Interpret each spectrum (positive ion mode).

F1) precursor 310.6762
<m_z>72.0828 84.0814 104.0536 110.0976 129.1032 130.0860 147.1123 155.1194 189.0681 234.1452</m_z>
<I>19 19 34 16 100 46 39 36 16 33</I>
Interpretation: Low-mass fragments fit 84.0814 C5H10N+. Often a marker: 84.0814 (lysine or pipecolate immonium); isomers are possible. RT = 58 s

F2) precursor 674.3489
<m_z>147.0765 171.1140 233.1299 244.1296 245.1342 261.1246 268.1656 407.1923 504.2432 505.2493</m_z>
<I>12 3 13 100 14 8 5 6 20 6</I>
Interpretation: Tentatively CC(N)C(=O)NC(C(=O)N1CCCC1C(=O)NC(Cc1ccc(O)cc1)C(=O)N1CCCC1C(=O)NC(CCC(N)=O)C(=O)O)C(C)C or a related isomer (C32H47N7O9, [M+H]+). Estimated probability 0.51. RT = 191 s.
Peaks:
m/z 147.0765 C5H11N2O3+
m/z 261.1246 C14H17N2O3+
m/z 268.1656 C13H22N3O3+
m/z 407.1923 C19H27N4O6+
Possible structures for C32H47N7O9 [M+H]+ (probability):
CC(N)C(=O)NC(C(=O)N1CCCC1C(=O)NC(Cc1ccc(O)cc1)C(=O)N1CCCC1C(=O)NC(CCC(N)=O)C(=O)O)C(C)C (0.51)
none of these (0.49)

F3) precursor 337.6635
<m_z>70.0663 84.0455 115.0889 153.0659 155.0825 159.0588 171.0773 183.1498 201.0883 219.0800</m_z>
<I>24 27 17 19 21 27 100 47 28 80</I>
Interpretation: No confident match or formula. RT = 209 s

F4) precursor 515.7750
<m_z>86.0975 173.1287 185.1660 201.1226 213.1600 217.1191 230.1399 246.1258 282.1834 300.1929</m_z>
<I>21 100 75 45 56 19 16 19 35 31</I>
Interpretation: Unknown. RT = 211 s

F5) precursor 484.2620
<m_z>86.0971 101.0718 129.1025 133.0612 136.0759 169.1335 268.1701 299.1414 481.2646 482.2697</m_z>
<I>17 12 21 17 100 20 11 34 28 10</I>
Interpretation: Low-mass fragments fit 136.0759 C8H10NO+, 129.1025 C6H13N2O+, 101.0718 C4H9N2O+, 86.0971 C5H12N+. Often a marker: 136.0759 (tyrosine immonium), 86.0971 (leucine or isoleucine immonium); isomers are possible. RT = 215 s

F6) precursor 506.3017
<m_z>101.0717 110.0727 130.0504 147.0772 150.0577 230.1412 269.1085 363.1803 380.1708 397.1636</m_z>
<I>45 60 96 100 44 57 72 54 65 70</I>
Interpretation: Low-mass fragments fit 130.0504 C5H8NO3+, 101.0717 C4H9N2O+. RT = 216 s

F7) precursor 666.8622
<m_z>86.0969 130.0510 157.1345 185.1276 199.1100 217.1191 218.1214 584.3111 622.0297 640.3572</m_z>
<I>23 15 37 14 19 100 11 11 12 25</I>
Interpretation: Low-mass fragments fit 157.1345 C8H17N2O+, 86.0969 C5H12N+. Often a marker: 86.0969 (leucine or isoleucine immonium); isomers are possible. RT = 224 s

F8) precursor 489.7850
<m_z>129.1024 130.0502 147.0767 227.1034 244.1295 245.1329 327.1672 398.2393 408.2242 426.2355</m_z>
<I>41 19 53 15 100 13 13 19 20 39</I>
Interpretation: Low-mass fragments fit 130.0502 C5H8NO3+, 129.1024 C6H13N2O+. RT = 225 s

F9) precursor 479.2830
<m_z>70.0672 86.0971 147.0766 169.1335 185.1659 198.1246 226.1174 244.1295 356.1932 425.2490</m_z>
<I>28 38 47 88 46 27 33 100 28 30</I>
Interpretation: Neutral losses: 3 H2O to 425.2490. Low-mass fragments fit 86.0971 C5H12N+. Often a marker: 86.0971 (leucine or isoleucine immonium); isomers are possible. RT = 228 s

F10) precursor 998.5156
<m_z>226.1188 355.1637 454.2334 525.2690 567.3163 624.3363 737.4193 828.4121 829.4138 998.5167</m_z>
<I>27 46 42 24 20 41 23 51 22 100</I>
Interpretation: Ion formula probably C48H72N9O14+. Another ion of the same compound would help confirm this. Estimated probability 0.51. RT = 230 s.
Peaks:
m/z 226.1188 C10H16N3O3+
m/z 998.5167 C48H72N9O14+ precursor

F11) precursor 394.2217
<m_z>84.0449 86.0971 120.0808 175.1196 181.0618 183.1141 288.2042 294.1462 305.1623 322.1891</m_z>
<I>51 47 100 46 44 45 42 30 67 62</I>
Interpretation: Low-mass fragments fit 120.0808 C8H10N+, 86.0971 C5H12N+, 84.0449 C4H6NO+. Often a marker: 120.0808 (phenylalanine immonium), 86.0971 (leucine or isoleucine immonium), 84.0449 (glutamate or glutamine fragment); isomers are possible. RT = 242 s

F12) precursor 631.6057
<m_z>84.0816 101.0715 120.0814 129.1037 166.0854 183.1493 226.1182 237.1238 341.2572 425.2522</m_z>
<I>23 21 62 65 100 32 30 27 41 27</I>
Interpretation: Low-mass fragments fit 120.0814 C8H10N+, 101.0715 C4H9N2O+, 84.0816 C5H10N+. Often a marker: 120.0814 (phenylalanine immonium), 84.0816 (lysine or pipecolate immonium); isomers are possible. RT = 245 s

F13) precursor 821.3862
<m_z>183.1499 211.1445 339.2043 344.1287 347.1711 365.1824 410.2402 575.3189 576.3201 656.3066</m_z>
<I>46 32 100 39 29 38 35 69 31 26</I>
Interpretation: Likely formula C37H56N8O11S ([M+H]+, ion C37H57N8O11S+). Class: Carboxylic acids and derivatives. Estimated probability 0.90. RT = 251 s.
Peaks:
m/z 183.1499 C10H19N2O+
Possible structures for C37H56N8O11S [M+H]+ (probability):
CCC(C)C(NC(=O)C1CCCN1C(=O)C(CCSC)NC(=O)C(N)CC(=O)O)C(=O)NC(CCC(N)=O)C(=O)NC(C)C(=O)NC(Cc1ccccc1)C(=O)O (0.21)
CCC(C)C(NC(=O)C1CCCN1C(=O)C(CC(=O)O)NC(=O)C(N)CCSC)C(=O)NC(CCC(N)=O)C(=O)NC(C)C(=O)NC(Cc1ccccc1)C(=O)O (in silico) (0.07)
none of these (0.72)

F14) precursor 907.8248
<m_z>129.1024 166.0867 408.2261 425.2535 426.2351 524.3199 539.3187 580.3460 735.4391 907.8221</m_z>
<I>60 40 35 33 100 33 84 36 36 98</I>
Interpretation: Low-mass fragments fit 129.1024 C6H13N2O+. RT = 254 s

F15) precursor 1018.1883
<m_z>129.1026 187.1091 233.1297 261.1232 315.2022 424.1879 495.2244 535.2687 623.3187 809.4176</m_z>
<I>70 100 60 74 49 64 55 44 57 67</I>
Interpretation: Low-mass fragments fit 129.1026 C6H13N2O+. RT = 261 s

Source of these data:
Source given for the study: food metagenome
MS platform: maXis
Preparation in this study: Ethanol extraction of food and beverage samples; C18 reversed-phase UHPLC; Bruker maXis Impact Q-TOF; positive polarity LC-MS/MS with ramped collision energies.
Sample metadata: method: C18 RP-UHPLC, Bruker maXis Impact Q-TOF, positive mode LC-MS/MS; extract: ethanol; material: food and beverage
Title: Global Foodomics dataset 3500
